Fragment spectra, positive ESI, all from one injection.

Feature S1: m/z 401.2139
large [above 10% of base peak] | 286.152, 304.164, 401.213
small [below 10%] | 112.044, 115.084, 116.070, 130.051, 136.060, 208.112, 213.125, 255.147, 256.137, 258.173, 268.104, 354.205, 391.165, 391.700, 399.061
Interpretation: Fragments with one fitting formula: 116.070 C5H10NO2+. tR 97 s.

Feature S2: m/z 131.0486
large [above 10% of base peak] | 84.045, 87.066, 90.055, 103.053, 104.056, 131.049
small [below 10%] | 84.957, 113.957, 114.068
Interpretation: Ion formula probably C9H7O+. Another ion of the same compound would help confirm this. tR 59 s.

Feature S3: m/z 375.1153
large [above 10% of base peak] | 97.030, 110.034 [C4H4N3O+], 116.070 [C5H10NO2+], 128.045 [C4H6N3O2+], 152.041, 178.072 [C9H10N2O2+•], 191.042, 227.123, 231.198, 240.005, 242.078, 243.070 [C7H15O9+], 258.150, 306.918, 330.975, 346.928, 353.171, 375.113 [C13H19N4O9+ (precursor)]
Interpretation: Likely Nc1c(C(=O)NC(CC(=O)O)C(=O)O)ncn1C1OC(CO)C(O)C1O (C13H18N4O9, [M+H]+). tR 85 s.
Candidates for C13H18N4O9 [M+H]+, with the chance of each: 70% Nc1c(C(=O)NC(CC(=O)O)C(=O)O)ncn1C1OC(CO)C(O)C1O; 30% not listed

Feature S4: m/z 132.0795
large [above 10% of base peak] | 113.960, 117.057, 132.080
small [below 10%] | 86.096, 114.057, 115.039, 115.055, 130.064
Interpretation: Fragments with one fitting formula: 130.064 C9H8N+. tR 106 s.

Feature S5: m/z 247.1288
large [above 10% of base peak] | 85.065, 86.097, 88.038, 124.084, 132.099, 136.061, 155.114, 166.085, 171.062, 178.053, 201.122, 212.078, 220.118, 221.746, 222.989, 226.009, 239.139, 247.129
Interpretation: Ion C10H19N2O5+, likely [M+H]+ of C10H18N2O5; structure open. tR 102 s.

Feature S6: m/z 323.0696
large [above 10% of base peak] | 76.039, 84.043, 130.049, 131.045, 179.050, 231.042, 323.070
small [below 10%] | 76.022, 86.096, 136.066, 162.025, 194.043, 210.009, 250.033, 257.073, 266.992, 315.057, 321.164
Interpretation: Candidate ion formulas, none certain: C14H15N2O5S+ (score 0.59, explains 78%). If right, neutral C14H14N2O5S, [M+H]+. If C14H15N2O5S+: assigned ions: 231.042 C8H11N2O4S+, 179.050 C13H7O+, 131.045 C4H7N2O3+, 130.049 C5H8NO3+, 84.043 C4H6NO+, 76.039 C2H6NO2+, 76.022 C2H6NS+. tR 95 s.

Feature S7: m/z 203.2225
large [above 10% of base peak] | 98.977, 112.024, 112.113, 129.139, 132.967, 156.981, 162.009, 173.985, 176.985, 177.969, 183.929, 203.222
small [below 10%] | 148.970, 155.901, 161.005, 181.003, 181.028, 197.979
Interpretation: Fragments with one fitting formula: 129.139 C7H17N2+. tR 65 s.

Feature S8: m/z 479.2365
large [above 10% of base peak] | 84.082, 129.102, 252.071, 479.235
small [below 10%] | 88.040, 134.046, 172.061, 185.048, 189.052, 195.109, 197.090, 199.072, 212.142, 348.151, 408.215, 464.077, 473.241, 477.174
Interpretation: Fragments with one fitting formula: 88.040 C3H6NO2+. tR 93 s.

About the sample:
Sample origin: Mus musculus
Mass spectrometer: Bruker impact HD (Q-TOF)
Preparation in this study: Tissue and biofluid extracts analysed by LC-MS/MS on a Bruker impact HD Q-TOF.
This injection: time: embryonic day 17.5
Dataset: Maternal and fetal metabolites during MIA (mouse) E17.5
Tags: Microbiome, pregnancy, fetomaternal
